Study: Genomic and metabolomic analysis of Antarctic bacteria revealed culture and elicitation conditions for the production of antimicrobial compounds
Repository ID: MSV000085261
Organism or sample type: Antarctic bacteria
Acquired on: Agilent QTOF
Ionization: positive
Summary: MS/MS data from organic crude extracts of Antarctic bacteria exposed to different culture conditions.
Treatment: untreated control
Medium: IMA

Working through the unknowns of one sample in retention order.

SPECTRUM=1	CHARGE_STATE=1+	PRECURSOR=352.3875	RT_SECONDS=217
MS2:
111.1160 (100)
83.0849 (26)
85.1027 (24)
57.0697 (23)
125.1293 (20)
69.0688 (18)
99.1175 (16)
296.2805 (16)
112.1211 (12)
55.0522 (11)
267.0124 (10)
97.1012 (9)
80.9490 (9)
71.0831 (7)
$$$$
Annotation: By mass alone: 111.1160 C8H15+, 99.1175 C7H15+, 97.1012 C7H13+, 83.0849 C6H11+, 69.0688 C5H9+, 57.0697 C4H9+. No confident formula. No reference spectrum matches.

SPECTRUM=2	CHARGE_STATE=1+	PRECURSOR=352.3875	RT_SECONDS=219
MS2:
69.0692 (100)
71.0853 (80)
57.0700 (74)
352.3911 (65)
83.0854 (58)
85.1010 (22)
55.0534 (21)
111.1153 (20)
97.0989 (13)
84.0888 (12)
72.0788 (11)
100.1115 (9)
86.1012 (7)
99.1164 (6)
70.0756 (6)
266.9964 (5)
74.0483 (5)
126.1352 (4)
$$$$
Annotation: By mass alone: 111.1153 C8H15+, 100.1115 C6H14N+, 99.1164 C7H15+, 85.1010 C6H13+, 83.0854 C6H11+, 71.0853 C5H11+, 69.0692 C5H9+, 57.0700 C4H9+, 55.0534 C4H7+. No confident formula. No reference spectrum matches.

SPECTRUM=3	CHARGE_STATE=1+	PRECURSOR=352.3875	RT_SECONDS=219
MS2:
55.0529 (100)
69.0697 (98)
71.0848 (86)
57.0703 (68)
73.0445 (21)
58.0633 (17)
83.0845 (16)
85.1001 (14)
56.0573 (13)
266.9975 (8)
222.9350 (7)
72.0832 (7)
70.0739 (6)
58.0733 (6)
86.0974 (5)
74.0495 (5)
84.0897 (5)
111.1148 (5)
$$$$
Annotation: By mass alone: 86.0974 C5H12N+, 85.1001 C6H13+, 83.0845 C6H11+, 71.0848 C5H11+, 69.0697 C5H9+, 58.0633 C3H8N+, 57.0703 C4H9+, 55.0529 C4H7+. No confident formula. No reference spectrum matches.

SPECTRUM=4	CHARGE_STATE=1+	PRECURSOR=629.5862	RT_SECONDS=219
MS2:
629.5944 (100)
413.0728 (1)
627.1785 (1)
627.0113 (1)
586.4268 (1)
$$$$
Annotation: Ion formula probably C39H78N2NaO2+. This ion alone may not settle the call.

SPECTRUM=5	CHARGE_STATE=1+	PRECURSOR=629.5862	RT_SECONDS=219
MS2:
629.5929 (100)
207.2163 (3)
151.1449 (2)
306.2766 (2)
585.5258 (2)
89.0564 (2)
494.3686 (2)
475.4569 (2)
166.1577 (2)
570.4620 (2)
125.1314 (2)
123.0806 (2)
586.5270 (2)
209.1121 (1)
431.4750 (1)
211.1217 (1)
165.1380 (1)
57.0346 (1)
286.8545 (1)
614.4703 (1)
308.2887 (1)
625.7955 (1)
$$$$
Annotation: Ion formula probably C39H78N2NaO2+. This ion alone may not settle the call.

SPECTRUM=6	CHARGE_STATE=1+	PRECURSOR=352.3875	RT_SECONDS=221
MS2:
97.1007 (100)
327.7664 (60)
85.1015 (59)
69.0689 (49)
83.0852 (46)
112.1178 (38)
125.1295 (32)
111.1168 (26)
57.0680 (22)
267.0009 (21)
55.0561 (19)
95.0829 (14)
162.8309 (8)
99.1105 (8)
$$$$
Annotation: By mass alone: 111.1168 C8H15+, 97.1007 C7H13+, 85.1015 C6H13+, 83.0852 C6H11+, 69.0689 C5H9+. No confident formula. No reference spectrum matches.

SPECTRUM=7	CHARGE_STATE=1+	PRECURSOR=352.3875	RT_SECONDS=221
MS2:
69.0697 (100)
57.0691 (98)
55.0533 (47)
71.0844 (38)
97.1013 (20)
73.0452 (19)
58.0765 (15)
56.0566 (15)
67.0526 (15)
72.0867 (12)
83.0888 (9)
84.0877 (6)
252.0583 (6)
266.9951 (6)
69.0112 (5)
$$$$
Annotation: By mass alone: 97.1013 C7H13+, 71.0844 C5H11+, 69.0697 C5H9+, 57.0691 C4H9+, 55.0533 C4H7+. No confident formula. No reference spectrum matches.

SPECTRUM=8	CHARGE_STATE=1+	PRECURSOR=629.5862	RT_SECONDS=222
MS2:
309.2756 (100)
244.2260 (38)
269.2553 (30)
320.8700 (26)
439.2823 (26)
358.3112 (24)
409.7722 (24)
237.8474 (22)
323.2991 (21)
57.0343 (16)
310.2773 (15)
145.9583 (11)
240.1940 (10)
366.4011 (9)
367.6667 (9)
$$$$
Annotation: Ion formula probably C39H78N2NaO2+. This ion alone may not settle the call. Confidence 0.73.
Peak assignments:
m/z 323.2991 C18H40N2NaO+
m/z 269.2553 C16H33N2O+
m/z 244.2260 C14H30NO2+
m/z 57.0343 C3H5O+

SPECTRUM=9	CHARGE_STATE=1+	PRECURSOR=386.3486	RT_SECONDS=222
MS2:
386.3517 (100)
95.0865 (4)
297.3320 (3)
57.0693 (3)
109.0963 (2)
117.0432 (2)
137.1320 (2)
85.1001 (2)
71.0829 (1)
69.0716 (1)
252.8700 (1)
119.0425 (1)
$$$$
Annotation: By mass alone: 95.0865 C7H11+, 85.1001 C6H13+, 57.0693 C4H9+. No confident formula. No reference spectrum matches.

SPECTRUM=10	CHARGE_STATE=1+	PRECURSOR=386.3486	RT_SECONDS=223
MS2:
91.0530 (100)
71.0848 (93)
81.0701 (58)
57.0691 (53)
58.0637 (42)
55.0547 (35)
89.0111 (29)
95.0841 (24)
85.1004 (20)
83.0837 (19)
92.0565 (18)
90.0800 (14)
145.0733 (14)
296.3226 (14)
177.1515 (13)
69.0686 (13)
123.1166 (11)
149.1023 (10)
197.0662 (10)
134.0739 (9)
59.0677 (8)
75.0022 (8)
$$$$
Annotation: By mass alone: 123.1166 C9H15+, 85.1004 C6H13+, 83.0837 C6H11+, 81.0701 C6H9+, 71.0848 C5H11+, 69.0686 C5H9+, 58.0637 C3H8N+, 57.0691 C4H9+, 55.0547 C4H7+. No confident formula. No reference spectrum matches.

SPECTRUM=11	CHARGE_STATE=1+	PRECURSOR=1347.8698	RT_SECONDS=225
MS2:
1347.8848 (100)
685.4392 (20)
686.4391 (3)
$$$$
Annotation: Ion formula C84H126NaO8P2+; adduct and structure open. This ion alone may not settle the call.

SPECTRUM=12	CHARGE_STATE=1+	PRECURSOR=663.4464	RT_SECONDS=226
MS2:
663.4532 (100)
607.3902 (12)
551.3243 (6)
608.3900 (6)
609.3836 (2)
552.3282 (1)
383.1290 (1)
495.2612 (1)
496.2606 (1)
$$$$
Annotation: [M+H]+ of C42H63O4P, probably Tris(2,4-di-tert-butylphenyl)phosphate, CC(C)(C)c1ccc(OP(=O)(Oc2ccc(C(C)(C)C)cc2C(C)(C)C)Oc2ccc(C(C)(C)C)cc2C(C)(C)C)c(C(C)(C)C)c1. Likely class: Organic phosphoric acids and derivatives. Confidence 0.87.
Ranked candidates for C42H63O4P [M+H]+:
Tris(2,4-di-tert-butylphenyl)phosphate, CC(C)(C)c1ccc(OP(=O)(Oc2ccc(C(C)(C)C)cc2C(C)(C)C)Oc2ccc(C(C)(C)C)cc2C(C)(C)C)c(C(C)(C)C)c1 0.87
not listed 0.13
Peak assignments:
m/z 663.4532 precursor
m/z 607.3902 C38H56O4P+ (C4H8 lost)
m/z 551.3243 C34H48O4P+
m/z 495.2612 C30H40O4P+

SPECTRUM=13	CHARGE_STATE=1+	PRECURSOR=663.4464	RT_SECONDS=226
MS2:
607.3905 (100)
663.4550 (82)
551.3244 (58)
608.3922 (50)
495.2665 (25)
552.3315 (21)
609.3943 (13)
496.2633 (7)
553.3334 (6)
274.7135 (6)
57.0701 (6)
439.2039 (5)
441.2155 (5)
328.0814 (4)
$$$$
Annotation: [M+H]+ of C42H63O4P, probably Tris(2,4-di-tert-butylphenyl)phosphate, CC(C)(C)c1ccc(OP(=O)(Oc2ccc(C(C)(C)C)cc2C(C)(C)C)Oc2ccc(C(C)(C)C)cc2C(C)(C)C)c(C(C)(C)C)c1. Likely class: Organic phosphoric acids and derivatives. Confidence 0.88.
Ranked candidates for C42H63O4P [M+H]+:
Tris(2,4-di-tert-butylphenyl)phosphate, CC(C)(C)c1ccc(OP(=O)(Oc2ccc(C(C)(C)C)cc2C(C)(C)C)Oc2ccc(C(C)(C)C)cc2C(C)(C)C)c(C(C)(C)C)c1 0.88
not listed 0.12
Peak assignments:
m/z 663.4550 precursor
m/z 607.3905 C38H56O4P+ (C4H8 lost)
m/z 551.3244 C34H48O4P+
m/z 495.2665 C30H40O4P+
m/z 441.2155 C26H34O4P+
m/z 439.2039 C26H32O4P+
m/z 57.0701 C4H9+

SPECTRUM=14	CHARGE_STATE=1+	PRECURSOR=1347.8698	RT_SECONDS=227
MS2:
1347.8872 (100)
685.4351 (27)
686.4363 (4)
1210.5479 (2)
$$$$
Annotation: Ion formula C84H126NaO8P2+; adduct and structure open. This ion alone may not settle the call.

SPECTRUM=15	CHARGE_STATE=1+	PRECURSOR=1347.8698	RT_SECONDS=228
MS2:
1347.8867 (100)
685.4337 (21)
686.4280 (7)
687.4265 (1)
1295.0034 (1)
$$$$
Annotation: Ion formula C84H126NaO8P2+; adduct and structure open. This ion alone may not settle the call.

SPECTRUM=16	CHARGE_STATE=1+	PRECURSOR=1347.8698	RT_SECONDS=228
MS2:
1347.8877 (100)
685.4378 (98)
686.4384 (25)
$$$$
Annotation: Ion formula C84H126NaO8P2+; adduct and structure open. This ion alone may not settle the call. Much of the strong signal is not assigned to this ion.

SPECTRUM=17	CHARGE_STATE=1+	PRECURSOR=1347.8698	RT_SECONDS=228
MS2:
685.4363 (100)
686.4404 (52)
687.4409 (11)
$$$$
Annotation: Ion formula probably C84H126NaO8P2+. This ion alone may not settle the call. Much of the strong signal is not assigned to this ion.

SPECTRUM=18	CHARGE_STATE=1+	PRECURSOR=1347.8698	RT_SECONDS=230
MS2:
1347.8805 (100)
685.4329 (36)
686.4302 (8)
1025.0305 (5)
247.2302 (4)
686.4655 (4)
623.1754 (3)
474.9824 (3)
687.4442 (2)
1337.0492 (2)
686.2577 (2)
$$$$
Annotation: Ion formula C84H126NaO8P2+; adduct and structure open. This ion alone may not settle the call.

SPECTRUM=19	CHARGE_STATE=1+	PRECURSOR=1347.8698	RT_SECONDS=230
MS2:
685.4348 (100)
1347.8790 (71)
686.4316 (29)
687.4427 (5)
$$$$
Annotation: Ion formula C84H126NaO8P2+; adduct and structure open. This ion alone may not settle the call. Much of the strong signal is not assigned to this ion.

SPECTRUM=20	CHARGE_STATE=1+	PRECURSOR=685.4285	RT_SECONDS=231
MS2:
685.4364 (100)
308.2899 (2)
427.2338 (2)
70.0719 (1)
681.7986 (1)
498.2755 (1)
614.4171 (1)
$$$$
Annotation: Ion formula C42H63NaO4P+; adduct and structure open. This ion alone may not settle the call.

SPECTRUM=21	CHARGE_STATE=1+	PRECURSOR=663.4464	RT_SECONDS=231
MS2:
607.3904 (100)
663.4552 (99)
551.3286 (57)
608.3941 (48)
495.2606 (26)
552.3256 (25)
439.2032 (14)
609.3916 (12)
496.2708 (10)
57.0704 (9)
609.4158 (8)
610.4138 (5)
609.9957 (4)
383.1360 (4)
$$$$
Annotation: [M+H]+ of C42H63O4P, probably Tris(2,4-di-tert-butylphenyl)phosphate, CC(C)(C)c1ccc(OP(=O)(Oc2ccc(C(C)(C)C)cc2C(C)(C)C)Oc2ccc(C(C)(C)C)cc2C(C)(C)C)c(C(C)(C)C)c1. Likely class: Organic phosphoric acids and derivatives. Confidence 0.87.
Ranked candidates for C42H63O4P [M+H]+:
Tris(2,4-di-tert-butylphenyl)phosphate, CC(C)(C)c1ccc(OP(=O)(Oc2ccc(C(C)(C)C)cc2C(C)(C)C)Oc2ccc(C(C)(C)C)cc2C(C)(C)C)c(C(C)(C)C)c1 0.87
not listed 0.13
Peak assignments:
m/z 663.4552 precursor
m/z 607.3904 C38H56O4P+ (C4H8 lost)
m/z 551.3286 C34H48O4P+
m/z 495.2606 C30H40O4P+
m/z 439.2032 C26H32O4P+
m/z 383.1360 C22H24O4P+
m/z 57.0704 C4H9+

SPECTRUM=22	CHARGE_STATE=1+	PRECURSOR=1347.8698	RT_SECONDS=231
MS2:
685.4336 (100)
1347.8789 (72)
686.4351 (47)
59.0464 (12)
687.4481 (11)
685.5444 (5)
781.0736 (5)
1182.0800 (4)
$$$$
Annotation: Ion formula C84H126NaO8P2+; adduct and structure open. This ion alone may not settle the call. Much of the strong signal is not assigned to this ion.
